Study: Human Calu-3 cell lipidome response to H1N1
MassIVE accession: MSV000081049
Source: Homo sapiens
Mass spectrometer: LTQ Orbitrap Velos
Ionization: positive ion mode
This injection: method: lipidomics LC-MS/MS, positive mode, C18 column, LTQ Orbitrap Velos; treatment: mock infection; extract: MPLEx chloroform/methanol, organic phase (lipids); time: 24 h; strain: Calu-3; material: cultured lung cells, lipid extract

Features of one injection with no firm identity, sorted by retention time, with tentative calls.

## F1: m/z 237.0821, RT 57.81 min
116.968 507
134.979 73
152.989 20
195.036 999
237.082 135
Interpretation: Probably not a sample metabolite as such: calcium adduct ion, CaC8H21O3S+.

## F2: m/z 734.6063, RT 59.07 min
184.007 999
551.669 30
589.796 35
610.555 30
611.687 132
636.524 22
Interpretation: Formula candidates: C41H85NO7P+ (55% of fragment height). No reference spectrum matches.

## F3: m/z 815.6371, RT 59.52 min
184.016 999
185.066 181 C5H13O7+
797.784 102
Interpretation: Best ion formula, uncertain: C48H88NaO8+. This ion alone may not settle the call.
